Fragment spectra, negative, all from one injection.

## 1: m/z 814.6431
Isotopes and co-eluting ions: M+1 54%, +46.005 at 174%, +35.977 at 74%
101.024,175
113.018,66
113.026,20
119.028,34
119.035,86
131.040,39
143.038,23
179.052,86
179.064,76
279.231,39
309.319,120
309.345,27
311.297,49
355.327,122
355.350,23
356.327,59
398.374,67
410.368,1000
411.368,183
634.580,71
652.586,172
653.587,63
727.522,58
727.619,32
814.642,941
The ion is C46H88NO10-. RT = 4.8 min Energy setting: 20.

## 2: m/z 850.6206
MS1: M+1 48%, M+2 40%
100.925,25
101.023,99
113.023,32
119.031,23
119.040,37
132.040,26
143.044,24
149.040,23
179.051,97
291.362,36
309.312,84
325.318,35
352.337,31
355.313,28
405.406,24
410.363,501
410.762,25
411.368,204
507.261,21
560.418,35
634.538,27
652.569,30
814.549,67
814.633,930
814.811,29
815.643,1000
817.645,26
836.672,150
Likely formula C46H89NO10 ([M+Cl]-, ion C46H89ClNO10-). RT = 4.8 min Energy setting: 20.
Annotated peaks: 179.051 C13H7O-; 410.363 C25H48NO3-

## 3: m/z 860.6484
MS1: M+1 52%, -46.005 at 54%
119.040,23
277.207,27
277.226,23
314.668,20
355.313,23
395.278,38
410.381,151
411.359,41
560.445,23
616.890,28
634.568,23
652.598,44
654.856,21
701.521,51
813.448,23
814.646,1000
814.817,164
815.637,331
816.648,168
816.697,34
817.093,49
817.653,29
The ion is C47H90NO12-. Class: Sphingolipids. This scan alone may not settle the call. RT = 4.8 min Energy setting: 20.
Annotated peaks: 410.381 C29H48N-; 652.598 C44H78NO2-; 701.521 C39H73O10-; 814.646 C46H88NO10- (loss of CH2O2)

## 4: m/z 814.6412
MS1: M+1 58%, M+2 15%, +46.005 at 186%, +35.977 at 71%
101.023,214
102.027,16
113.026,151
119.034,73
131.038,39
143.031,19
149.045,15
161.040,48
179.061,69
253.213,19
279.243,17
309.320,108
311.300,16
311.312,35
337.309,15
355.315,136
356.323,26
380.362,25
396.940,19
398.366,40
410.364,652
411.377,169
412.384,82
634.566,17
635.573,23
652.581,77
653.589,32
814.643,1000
A weak lead: HexCer 40:1;O4, C46H89NO10, [M-H]-. RT = 4.8 min Energy setting: 20.
Annotated peaks: 101.023 C4H5O3-; 113.026 C5H5O3-; 119.034 C4H7O4-; 398.366 C24H48NO3-; 410.364 C25H48NO3-; 653.589 C44H77O3-; 814.643 C46H88NO10- (precursor)

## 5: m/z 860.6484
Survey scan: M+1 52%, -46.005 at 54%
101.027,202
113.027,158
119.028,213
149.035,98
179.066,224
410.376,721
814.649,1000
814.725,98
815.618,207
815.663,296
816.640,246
Best ion formula, uncertain: C47H90NO12-. RT = 4.8 min Energy setting: 20.

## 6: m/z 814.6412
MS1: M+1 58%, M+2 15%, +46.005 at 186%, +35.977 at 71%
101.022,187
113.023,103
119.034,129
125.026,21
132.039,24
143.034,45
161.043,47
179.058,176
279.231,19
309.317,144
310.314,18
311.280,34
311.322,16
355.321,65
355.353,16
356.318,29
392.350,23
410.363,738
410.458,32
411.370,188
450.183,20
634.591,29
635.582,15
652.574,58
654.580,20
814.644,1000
A weak lead: HexCer 40:1;O4, C46H89NO10, [M-H]-. RT = 4.8 min Energy setting: 20.
Annotated peaks: 119.034 C4H7O4-; 143.034 C6H7O4-; 309.317 C21H41O-; 355.321 C22H43O3-; 410.363 C25H48NO3-; 814.644 C46H88NO10- (precursor)

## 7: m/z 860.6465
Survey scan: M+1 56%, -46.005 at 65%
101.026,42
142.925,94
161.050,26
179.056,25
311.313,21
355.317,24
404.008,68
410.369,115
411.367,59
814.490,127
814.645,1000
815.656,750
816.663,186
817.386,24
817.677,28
The ion is C47H90NO12-. This scan alone may not settle the call. RT = 4.8 min Energy setting: 20.
Annotated peaks: 814.645 C46H88NO10- (loss of CH2O2); 816.663 C46H90NO10- (loss of CO2)

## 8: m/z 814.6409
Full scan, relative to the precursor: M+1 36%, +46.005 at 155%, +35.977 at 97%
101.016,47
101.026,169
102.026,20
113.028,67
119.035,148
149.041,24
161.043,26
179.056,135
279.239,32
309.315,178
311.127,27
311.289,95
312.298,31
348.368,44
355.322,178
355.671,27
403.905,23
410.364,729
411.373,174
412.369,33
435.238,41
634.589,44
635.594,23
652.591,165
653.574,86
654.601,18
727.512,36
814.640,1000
A weak lead: HexCer 40:1;O4, C46H89NO10, [M-H]-. RT = 4.8 min Energy setting: 20.
Annotated peaks: 119.035 C4H7O4-; 179.056 C6H11O6-; 309.315 C21H41O-; 355.322 C22H43O3-; 410.364 C25H48NO3-; 435.238 C24H35O7-; 634.589 C44H76NO-; 652.591 C40H78NO5-; 653.574 C40H77O6-; 814.640 C46H88NO10- (precursor)

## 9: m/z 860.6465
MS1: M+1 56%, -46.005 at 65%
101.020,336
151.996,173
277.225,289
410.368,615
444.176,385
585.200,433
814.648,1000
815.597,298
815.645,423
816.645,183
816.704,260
The ion is C47H90NO12-. RT = 4.8 min Energy setting: 20.

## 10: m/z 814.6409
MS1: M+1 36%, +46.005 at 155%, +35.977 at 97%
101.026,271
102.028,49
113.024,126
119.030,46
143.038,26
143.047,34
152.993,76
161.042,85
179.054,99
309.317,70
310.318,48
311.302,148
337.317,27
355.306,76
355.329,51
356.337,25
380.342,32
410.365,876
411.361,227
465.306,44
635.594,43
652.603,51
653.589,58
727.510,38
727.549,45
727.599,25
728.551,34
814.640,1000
Best ion formula, uncertain: C46H88NO10-. Class: Sphingolipids. RT = 4.8 min Energy setting: 20.
Annotated peaks: 113.024 C5H5O3-; 179.054 C6H11O6-; 309.317 C21H41O-; 410.365 C25H48NO3-; 411.361 C29H47O-; 465.306 C23H45O9-; 635.594 C41H79O4-; 652.603 C44H78NO2-; 653.589 C44H77O3-; 814.640 C46H88NO10- (precursor)

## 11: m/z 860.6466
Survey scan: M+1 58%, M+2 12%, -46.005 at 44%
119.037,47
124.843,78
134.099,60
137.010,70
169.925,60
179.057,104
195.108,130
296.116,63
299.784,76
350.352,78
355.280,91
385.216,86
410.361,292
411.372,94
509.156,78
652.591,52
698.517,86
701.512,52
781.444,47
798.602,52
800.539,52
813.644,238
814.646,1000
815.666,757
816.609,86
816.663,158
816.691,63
Best ion formula, uncertain: C47H90NO12-. RT = 4.9 min Energy setting: 20.
Annotated peaks: 137.010 C3H5O6-; 179.057 C6H11O6-; 296.116 C14H18NO6-; 385.216 C27H29O2-; 410.361 C25H48NO3-; 652.591 C40H78NO5-; 698.517 C39H72NO9-; 814.646 C46H88NO10- (loss of CH2O2); 816.663 C46H90NO10- (loss of CO2)

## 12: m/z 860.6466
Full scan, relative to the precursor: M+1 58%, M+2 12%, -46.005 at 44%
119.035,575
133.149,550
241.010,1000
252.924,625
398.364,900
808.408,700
Best ion formula, uncertain: C47H90NO12-. RT = 4.9 min Energy setting: 20.

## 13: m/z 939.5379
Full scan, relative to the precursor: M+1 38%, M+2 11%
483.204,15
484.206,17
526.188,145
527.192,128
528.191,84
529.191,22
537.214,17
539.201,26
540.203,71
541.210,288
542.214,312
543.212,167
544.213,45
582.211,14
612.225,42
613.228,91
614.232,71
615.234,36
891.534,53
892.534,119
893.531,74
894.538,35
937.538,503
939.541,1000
Neutral losses: CH2O2 to 893.531, CH4S to 891.534. No formula scored well. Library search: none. RT = 5.2 min Energy setting: 20.

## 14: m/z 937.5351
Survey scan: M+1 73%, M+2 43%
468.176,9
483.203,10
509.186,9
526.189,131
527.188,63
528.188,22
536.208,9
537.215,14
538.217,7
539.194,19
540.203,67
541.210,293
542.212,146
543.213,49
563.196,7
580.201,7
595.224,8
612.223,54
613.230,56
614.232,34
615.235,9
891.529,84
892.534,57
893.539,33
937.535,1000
Neutral losses: CO2 to 893.539, CH2O2 to 891.529. No formula scored well. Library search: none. RT = 5.2 min Energy setting: 20.

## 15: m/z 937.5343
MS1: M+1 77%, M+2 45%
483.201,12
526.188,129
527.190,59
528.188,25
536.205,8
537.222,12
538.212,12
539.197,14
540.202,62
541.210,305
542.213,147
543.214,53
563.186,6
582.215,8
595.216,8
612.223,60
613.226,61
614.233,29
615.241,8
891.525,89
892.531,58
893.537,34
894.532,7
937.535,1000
Neutral losses: CO2 to 893.537, CH2O2 to 891.525. No formula scored well. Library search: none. RT = 5.3 min Energy setting: 20.

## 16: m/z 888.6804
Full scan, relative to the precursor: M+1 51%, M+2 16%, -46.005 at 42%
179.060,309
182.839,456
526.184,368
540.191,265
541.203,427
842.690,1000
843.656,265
Best ion formula, uncertain: C49H94NO12-. RT = 5.3 min Energy setting: 20.

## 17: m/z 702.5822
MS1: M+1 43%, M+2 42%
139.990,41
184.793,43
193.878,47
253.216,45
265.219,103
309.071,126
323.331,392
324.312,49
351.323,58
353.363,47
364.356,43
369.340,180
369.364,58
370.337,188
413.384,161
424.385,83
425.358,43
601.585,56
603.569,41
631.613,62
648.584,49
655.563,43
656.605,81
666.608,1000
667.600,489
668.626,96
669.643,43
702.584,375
A weak lead: Cer 41:1;O4, C41H81NO5, [M+Cl]-. This ion alone may not settle the call. RT = 5.4 min Energy setting: 20.
Annotated peaks: 139.990 C6H3ClNO-; 253.216 C16H29O2-; 265.219 C17H29O2-; 323.331 C22H43O-; 364.356 C24H46NO-; 425.358 C27H50ClO-; 603.569 C40H75O3- (loss of CH6ClNO2); 666.608 C41H80NO5- (loss of HCl); 702.584 C41H81ClNO5- (precursor)

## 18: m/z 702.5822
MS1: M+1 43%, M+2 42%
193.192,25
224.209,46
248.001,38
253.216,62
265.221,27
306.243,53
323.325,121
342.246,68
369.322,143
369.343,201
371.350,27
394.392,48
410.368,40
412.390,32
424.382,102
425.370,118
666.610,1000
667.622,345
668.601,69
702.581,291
The ion is C41H81ClNO5-. This ion alone may not settle the call. RT = 5.4 min Energy setting: 20.

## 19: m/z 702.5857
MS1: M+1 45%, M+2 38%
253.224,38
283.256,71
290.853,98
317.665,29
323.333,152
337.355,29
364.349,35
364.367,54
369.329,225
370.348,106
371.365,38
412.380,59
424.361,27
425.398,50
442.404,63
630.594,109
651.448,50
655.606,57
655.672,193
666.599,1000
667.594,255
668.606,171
A weak lead: Cer 41:1;O4, C41H81NO5, [M+Cl]-. This ion alone may not settle the call. RT = 5.4 min Energy setting: 20.
Annotated peaks: 323.333 C22H43O-; 369.329 C24H46Cl-; 370.348 C26H44N-; 412.380 C25H50NO3-; 425.398 C27H53O3-; 630.594 C39H81ClNO2- (loss of C2O3); 666.599 C41H80NO5- (loss of HCl)

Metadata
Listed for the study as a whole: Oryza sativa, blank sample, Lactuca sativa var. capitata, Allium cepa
MS platform: Waters Xevo G2 Q-Tof
Sample: growth med: soil (promix and vermiculite); tissue: leaf, stem; organism: Lactuca sativa var. crispa
Data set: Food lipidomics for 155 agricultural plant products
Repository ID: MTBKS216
